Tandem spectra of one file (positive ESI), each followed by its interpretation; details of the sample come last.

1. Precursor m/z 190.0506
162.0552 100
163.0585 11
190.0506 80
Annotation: Tentatively Kynurenic acid, O=C(O)c1cc(=O)c2ccccc2[nH]1 (C10H7NO3, [M+H]+). Class: Quinolines and derivatives. Eluted at 2.7 min.
Peak assignments: 162.0552 C9H8NO2+ | 190.0506 C10H8NO3+ precursor
Candidates for C10H7NO3 [M+H]+, with the chance of each: Kynurenic acid, O=C(O)c1cc(=O)c2ccccc2[nH]1 0.55 | 8-hydroxy-2-quinolinecarboxylic acid, O=C(O)c1ccc2cccc(O)c2n1 0.05 | other 0.40

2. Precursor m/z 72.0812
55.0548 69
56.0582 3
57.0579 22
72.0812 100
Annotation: Best ion formula, uncertain: C4H10N+. Eluted at 2.7 min.
Peak assignments: 55.0548 C4H7+ | 72.0812 C4H10N+ precursor

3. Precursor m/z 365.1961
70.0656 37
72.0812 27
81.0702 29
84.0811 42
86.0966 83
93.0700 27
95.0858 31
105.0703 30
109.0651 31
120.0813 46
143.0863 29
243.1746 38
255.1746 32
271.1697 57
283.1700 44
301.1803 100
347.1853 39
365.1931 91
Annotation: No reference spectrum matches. Formula: undetermined. Precursor loses H2O to 347.1853, CH2O2 + H2O to 301.1803. Small ions: 143.0863 C11H11+, 120.0813 C8H10N+, 109.0651 C7H9O+, 105.0703 C8H9+, 95.0858 C7H11+, 93.0700 C7H9+, 86.0966 C5H12N+, 84.0811 C5H10N+, 81.0702 C6H9+, 72.0812 C4H10N+, 70.0656 C4H8N+. Commonly read as 120.0813 (phenylalanine immonium), 86.0966 (leucine or isoleucine immonium), 84.0811 (lysine or pipecolate immonium), though other structures fit. Eluted at 2.7 min.

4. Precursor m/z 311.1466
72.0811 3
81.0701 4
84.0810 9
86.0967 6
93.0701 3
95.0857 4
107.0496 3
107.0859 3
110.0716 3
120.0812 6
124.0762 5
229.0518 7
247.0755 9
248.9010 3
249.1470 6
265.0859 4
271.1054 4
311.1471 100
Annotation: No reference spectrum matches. Formula: undetermined. Small ions: 124.0762 C7H10NO+, 120.0812 C8H10N+, 110.0716 C5H8N3+, 107.0859 C8H11+, 107.0496 C7H7O+, 95.0857 C7H11+, 93.0701 C7H9+, 86.0967 C5H12N+, 84.0810 C5H10N+, 81.0701 C6H9+, 72.0811 C4H10N+. Commonly read as 120.0812 (phenylalanine immonium), 110.0716 (histidine immonium), 86.0967 (leucine or isoleucine immonium), though other structures fit. Eluted at 2.7 min.

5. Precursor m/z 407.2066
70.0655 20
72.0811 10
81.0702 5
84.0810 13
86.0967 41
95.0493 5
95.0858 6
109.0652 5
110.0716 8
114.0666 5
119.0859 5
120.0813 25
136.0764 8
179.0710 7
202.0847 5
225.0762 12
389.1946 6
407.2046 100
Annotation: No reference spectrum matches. Tentative formulas, best first: C21H26F3N4O+ (95% of fragment height). If right, neutral C21H25F3N4O, [M+H]+. Assuming C21H26F3N4O+: peaks explained: 389.1946 C21H24F3N4+, 202.0847 C10H11F3N+, 136.0764 C8H10NO+, 119.0859 C9H11+, 114.0666 C4H8N3O+, 110.0716 C5H8N3+, 109.0652 C7H9O+, 95.0858 C7H11+, 95.0493 C6H7O+, 86.0967 C5H12N+, 84.0810 C5H10N+, 81.0702 C6H9+, 72.0811 C4H10N+, 70.0655 C4H8N+. Eluted at 2.7 min.

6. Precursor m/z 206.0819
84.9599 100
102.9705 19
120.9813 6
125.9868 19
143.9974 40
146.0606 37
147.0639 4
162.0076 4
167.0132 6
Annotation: Probably not a sample metabolite as such: calcium adduct ion, CaC5H16N3O3+. Eluted at 2.7 min.

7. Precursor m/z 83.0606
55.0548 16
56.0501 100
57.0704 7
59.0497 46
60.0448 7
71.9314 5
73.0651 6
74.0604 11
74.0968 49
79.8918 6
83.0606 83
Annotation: Tentatively Fomepizole, Cc1cn[nH]c1 (C4H6N2, [M+H]+). Eluted at 2.7 min.

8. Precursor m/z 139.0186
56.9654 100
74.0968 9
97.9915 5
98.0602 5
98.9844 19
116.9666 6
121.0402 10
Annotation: Likely inorganic or metal-containing ion. A better scan would help confirm this. Eluted at 2.7 min.

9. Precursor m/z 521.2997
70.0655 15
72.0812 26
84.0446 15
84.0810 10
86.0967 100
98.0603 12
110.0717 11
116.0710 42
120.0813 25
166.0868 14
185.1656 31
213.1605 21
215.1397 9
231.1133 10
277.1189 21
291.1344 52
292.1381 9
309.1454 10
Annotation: C26H41N4O7+; most likely C26H40N4O7 as [M+H]+. No structure assigned. A better scan would help confirm this. Eluted at 2.7 min.
Peak assignments: 70.0655 C4H8N+ | 72.0812 C4H10N+ | 84.0446 C4H6NO+ | 84.0810 C5H10N+ | 86.0967 C5H12N+ | 98.0603 C5H8NO+ | 110.0717 C5H8N3+ | 116.0710 C5H10NO2+ | 120.0813 C8H10N+ | 166.0868 C9H12NO2+ | 185.1656 C10H21N2O+ | 213.1605 C11H21N2O2+ | 215.1397 C10H19N2O3+ | 231.1133 C13H15N2O2+ | 277.1189 C14H17N2O4+ | 291.1344 C15H19N2O4+ | 309.1454 C15H21N2O5+
Candidates for C26H40N4O7 [M+H]+, with the chance of each: CCC(C)C(N)C(=O)NC(C(=O)NC(CCC(=O)O)C(=O)NC(Cc1ccccc1)C(=O)O)C(C)CC (in silico) 0.07 | CCC(C)C(N)C(=O)NC(CC(C)C)C(=O)NC(CCC(=O)O)C(=O)NC(Cc1ccccc1)C(=O)O (in silico) 0.03 | CCC(C)C(NC(=O)C(N)CC(C)C)C(=O)NC(CCC(=O)O)C(=O)NC(Cc1ccccc1)C(=O)O (in silico) 0.03 | other 0.87

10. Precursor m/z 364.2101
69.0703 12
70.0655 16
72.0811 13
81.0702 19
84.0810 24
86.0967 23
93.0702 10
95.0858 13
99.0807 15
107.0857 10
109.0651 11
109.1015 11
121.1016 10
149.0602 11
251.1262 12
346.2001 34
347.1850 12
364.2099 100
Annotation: C18H31NNaO5+; most likely C18H31NO5 as [M+Na]+. No structure assigned. A better scan would help confirm this. Eluted at 2.7 min.
Peak assignments: 69.0703 C5H9+ | 70.0655 C4H8N+ | 72.0811 C4H10N+ | 81.0702 C6H9+ | 84.0810 C5H10N+ | 86.0967 C5H12N+ | 93.0702 C7H9+ | 95.0858 C7H11+ | 99.0807 C6H11O+ | 107.0857 C8H11+ | 109.0651 C7H9O+ | 109.1015 C8H13+ | 121.1016 C9H13+ | 149.0602 C9H9O2+ | 251.1262 C12H20NaO4+ | 346.2001 C18H29NNaO4+ | 364.2099 C18H31NNaO5+ precursor

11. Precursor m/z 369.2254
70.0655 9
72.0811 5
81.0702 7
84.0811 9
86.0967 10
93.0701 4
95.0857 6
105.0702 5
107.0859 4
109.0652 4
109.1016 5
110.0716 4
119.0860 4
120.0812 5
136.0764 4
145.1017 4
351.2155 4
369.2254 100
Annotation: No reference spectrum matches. Tentative formulas, best first: C16H29N6O4+ (96% of fragment height). If right, neutral C16H28N6O4, [M+H]+. Assuming C16H29N6O4+: assigned ions: 351.2155 C16H27N6O3+, 145.1017 C11H13+, 136.0764 C8H10NO+, 120.0812 C8H10N+, 119.0860 C9H11+, 110.0716 C5H8N3+, 109.1016 C8H13+, 109.0652 C7H9O+, 107.0859 C8H11+, 105.0702 C8H9+, 95.0857 C7H11+, 93.0701 C7H9+, 86.0967 C5H12N+, 84.0811 C5H10N+, 81.0702 C6H9+, 72.0811 C4H10N+, 70.0655 C4H8N+. Precursor loses H2O to 351.2155. Eluted at 2.8 min.

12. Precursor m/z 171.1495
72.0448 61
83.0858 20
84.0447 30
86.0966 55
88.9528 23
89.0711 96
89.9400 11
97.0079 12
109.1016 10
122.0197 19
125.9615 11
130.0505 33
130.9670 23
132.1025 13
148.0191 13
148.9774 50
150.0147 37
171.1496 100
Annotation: C9H19N2O+; most likely C9H18N2O as [M+H]+. No structure assigned. Eluted at 2.8 min.
Peak assignments: 72.0448 C3H6NO+ | 83.0858 C6H11+ | 84.0447 C4H6NO+ | 86.0966 C5H12N+ | 89.0711 C3H9N2O+ | 109.1016 C8H13+ | 171.1496 C9H19N2O+ precursor

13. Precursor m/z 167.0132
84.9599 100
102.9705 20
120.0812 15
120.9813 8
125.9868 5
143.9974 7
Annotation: Probably not a sample metabolite as such: calcium adduct ion, CaC5H7N2O2+. Eluted at 2.8 min.

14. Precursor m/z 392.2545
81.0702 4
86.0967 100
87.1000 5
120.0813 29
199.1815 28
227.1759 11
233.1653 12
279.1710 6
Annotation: [M+H]+ of C21H33N3O4; a weak lead is Leu-Leu-Phe, CC(C)CC(N)C(=O)NC(CC(C)C)C(=O)NC(Cc1ccccc1)C(=O)O or something close to it. Class: Polypeptides. Eluted at 2.8 min.
Peak assignments: 81.0702 C6H9+ | 86.0967 C5H12N+ | 120.0813 C8H10N+ | 199.1815 C11H23N2O+ | 227.1759 C12H23N2O2+ | 233.1653 C14H21N2O+ | 279.1710 C15H23N2O3+
Candidates for C21H33N3O4 [M+H]+, with the chance of each: Leu-Leu-Phe, CC(C)CC(N)C(=O)NC(CC(C)C)C(=O)NC(Cc1ccccc1)C(=O)O 0.21 | Ile-Leu-Phe, CCC(C)C(N)C(=O)NC(CC(C)C)C(=O)NC(Cc1ccccc1)C(=O)O 0.05 | Leu-Ile-Phe, CCC(C)C(NC(=O)C(N)CC(C)C)C(=O)NC(Cc1ccccc1)C(=O)O 0.05 | Ile-Ile-Phe, CCC(C)C(N)C(=O)NC(C(=O)NC(Cc1ccccc1)C(=O)O)C(C)CC 0.04 | other 0.65

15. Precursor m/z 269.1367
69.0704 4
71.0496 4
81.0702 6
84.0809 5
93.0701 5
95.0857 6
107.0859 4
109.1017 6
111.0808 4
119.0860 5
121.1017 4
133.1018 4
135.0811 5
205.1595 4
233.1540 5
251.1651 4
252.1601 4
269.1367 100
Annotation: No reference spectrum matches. Formula: undetermined. Small ions: 133.1018 C10H13+, 119.0860 C9H11+, 111.0808 C7H11O+, 109.1017 C8H13+, 107.0859 C8H11+, 95.0857 C7H11+, 93.0701 C7H9+, 84.0809 C5H10N+, 81.0702 C6H9+, 71.0496 C4H7O+, 69.0704 C5H9+. Commonly read as 84.0809 (lysine or pipecolate immonium), though other structures fit. Eluted at 2.8 min.

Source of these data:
Sample origin: Mus musculus
Acquired on: Q-Exactive
Study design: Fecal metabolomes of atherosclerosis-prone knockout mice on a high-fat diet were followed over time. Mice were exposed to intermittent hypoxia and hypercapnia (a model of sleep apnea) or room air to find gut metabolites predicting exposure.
Sample metadata: material: feces
Dataset: assorted dataset
Repository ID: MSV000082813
